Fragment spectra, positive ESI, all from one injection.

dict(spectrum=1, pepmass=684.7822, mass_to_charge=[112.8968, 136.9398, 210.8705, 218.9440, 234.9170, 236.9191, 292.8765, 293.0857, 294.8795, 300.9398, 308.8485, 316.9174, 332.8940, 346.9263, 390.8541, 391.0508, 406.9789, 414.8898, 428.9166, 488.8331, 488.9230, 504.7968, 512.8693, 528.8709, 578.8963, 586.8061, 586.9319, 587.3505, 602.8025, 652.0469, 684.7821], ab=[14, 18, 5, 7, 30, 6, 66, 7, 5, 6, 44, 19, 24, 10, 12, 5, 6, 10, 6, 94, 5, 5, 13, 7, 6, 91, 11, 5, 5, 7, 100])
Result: Reads as inorganic or metal-containing ion. Retention 0.4 min.

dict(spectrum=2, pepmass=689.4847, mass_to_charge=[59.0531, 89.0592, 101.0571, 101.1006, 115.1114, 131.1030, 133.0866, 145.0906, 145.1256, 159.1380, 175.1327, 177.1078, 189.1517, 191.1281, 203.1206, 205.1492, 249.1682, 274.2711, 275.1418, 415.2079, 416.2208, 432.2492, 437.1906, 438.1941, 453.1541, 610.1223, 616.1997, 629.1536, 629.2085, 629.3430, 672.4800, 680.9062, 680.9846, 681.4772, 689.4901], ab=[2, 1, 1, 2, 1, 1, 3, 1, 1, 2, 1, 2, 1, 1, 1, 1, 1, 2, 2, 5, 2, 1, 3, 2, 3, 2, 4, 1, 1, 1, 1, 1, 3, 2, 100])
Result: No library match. No confident formula. Low-mass fragments fit 133.0866 C6H13O3+, 89.0592 C4H9O2+. Often a marker: 133.0866 (polyethylene glycol unit), 89.0592 (polyethylene glycol unit); isomers are possible. Retention 0.8 min.

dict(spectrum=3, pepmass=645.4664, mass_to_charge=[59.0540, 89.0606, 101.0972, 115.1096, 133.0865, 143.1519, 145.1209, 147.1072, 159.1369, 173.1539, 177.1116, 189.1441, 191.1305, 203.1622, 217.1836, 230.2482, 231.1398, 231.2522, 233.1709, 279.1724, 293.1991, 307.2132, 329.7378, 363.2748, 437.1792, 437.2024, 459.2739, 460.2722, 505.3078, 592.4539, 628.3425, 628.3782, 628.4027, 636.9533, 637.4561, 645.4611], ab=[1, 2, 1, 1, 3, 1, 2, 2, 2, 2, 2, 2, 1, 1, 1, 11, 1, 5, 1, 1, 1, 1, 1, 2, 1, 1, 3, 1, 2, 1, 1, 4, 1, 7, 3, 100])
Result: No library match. No confident formula. Low-mass fragments fit 133.0865 C6H13O3+, 89.0606 C4H9O2+. Often a marker: 133.0865 (polyethylene glycol unit); isomers are possible. Retention 0.9 min.

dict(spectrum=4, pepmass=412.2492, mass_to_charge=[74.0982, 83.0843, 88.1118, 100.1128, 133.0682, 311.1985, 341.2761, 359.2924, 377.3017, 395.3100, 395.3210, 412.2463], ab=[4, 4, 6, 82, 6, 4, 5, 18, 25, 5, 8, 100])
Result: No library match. No confident formula. Low-mass fragments fit 100.1128 C6H14N+, 88.1118 C5H14N+. Retention 1.1 min.

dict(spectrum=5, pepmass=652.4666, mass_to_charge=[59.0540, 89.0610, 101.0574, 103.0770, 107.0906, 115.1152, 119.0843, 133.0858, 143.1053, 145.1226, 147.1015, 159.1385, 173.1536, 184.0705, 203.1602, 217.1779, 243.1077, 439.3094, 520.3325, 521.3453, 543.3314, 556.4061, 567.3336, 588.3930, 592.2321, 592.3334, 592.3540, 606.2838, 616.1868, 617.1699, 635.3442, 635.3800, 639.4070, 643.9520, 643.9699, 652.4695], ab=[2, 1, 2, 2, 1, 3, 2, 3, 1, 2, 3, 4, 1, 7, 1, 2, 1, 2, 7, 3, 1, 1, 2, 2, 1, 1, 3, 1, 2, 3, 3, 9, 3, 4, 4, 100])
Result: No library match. No confident formula. Low-mass fragments fit 159.1385 C9H19O2+, 145.1226 C8H17O2+. Retention 1.3 min.

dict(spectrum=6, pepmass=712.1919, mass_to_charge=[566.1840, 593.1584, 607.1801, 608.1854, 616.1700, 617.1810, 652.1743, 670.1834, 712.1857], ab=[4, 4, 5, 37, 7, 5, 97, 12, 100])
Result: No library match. No confident formula. Losses from the precursor: C2H2O to 670.1834, C2H4O2 to 652.1743. Retention 1.4 min.

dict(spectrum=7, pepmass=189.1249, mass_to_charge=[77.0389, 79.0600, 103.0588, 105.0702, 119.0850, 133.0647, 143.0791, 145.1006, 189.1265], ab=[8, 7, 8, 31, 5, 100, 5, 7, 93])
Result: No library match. No confident formula. Low-mass fragments fit 145.1006 C11H13+, 119.0850 C9H11+. Retention 1.5 min.

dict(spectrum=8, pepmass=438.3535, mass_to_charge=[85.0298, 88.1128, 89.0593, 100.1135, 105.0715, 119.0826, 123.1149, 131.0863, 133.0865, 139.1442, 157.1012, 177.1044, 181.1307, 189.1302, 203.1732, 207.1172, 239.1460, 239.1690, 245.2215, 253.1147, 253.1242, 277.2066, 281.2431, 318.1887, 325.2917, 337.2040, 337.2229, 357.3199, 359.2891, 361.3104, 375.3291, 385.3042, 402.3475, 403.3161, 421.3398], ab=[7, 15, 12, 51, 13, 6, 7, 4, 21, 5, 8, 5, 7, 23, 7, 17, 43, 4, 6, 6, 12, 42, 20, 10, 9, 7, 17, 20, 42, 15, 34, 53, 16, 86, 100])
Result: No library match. No confident formula. Losses from the precursor: H2O + NH3 to 403.3161. Low-mass fragments fit 157.1012 C12H13+, 133.0865 C6H13O3+, 89.0593 C4H9O2+, 88.1128 C5H14N+. Often a marker: 133.0865 (polyethylene glycol unit); isomers are possible. Retention 1.6 min.

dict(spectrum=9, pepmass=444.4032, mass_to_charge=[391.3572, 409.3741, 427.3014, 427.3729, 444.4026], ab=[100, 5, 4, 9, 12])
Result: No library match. Ranked ion formulas (unconfirmed): C26H54NO4+ (33% of fragment height). If right, neutral C26H50O4, [M+NH4]+. Retention 2.2 min.

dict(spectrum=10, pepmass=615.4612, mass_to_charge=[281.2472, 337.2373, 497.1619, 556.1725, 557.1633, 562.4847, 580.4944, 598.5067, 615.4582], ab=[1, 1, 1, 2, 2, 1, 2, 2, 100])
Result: Tentative composition C36H64NaO6+. Another ion of the same compound would help confirm this. Retention 2.3 min.

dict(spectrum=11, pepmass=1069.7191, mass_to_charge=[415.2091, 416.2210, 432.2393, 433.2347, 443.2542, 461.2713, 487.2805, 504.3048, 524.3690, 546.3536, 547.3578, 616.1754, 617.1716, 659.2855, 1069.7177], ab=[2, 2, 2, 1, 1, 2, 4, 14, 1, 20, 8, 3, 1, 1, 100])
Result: Tentative composition C52H108N2NaO14P2+. Another ion of the same compound would help confirm this. Retention 2.5 min.

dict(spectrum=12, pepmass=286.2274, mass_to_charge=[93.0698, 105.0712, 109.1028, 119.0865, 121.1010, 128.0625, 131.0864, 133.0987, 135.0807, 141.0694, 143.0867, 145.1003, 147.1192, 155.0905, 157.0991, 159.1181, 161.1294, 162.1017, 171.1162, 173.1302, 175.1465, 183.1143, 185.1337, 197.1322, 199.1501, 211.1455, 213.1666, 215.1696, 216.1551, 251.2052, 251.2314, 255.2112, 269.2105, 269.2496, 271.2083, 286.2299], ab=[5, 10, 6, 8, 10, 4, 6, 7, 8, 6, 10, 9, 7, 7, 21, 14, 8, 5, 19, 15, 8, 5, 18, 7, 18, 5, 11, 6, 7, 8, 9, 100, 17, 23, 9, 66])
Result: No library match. No confident formula. Low-mass fragments fit 171.1162 C13H15+, 145.1003 C11H13+, 141.0694 C11H9+, 131.0864 C10H11+, 121.1010 C9H13+, 119.0865 C9H11+, 93.0698 C7H9+. Retention 2.6 min.

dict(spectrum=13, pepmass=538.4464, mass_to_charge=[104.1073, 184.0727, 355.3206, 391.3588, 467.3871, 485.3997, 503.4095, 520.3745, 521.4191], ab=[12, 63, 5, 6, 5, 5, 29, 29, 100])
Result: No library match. No confident formula. Losses from the precursor: NH3 to 521.4191, H2O + NH3 to 503.4095. Low-mass fragments fit 104.1073 C5H14NO+. Retention 2.9 min.

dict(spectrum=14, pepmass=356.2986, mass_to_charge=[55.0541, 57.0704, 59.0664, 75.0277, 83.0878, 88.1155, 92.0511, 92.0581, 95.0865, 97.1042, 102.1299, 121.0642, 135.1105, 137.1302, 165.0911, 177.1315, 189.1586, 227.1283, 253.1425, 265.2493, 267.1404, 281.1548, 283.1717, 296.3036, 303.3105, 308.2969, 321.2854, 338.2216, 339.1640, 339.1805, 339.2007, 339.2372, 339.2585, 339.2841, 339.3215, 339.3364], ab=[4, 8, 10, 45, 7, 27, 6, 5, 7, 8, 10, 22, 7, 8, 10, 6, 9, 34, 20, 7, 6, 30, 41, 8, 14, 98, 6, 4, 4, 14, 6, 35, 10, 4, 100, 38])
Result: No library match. No confident formula. Losses from the precursor: CH4S to 308.2969. Low-mass fragments fit 57.0704 C4H9+. Retention 3.4 min.

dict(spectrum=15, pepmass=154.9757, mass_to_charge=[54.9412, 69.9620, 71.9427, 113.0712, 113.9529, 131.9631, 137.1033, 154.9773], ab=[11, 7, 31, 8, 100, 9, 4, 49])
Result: Reads as inorganic or metal-containing ion. Retention 3.7 min.

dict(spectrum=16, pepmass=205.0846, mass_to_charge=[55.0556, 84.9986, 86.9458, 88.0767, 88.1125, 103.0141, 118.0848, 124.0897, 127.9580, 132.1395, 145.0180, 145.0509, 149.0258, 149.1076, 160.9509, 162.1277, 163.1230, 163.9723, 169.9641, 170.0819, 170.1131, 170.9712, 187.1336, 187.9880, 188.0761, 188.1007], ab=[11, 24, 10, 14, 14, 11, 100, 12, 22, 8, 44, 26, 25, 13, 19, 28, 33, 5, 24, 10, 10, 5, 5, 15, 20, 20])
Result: Tentative composition C12H13O3+. The call may need more than this one scan. Much of the strong signal is not assigned to this ion. Retention 3.8 min.

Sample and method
Run type: pooled QC
Method: positive mode
Project: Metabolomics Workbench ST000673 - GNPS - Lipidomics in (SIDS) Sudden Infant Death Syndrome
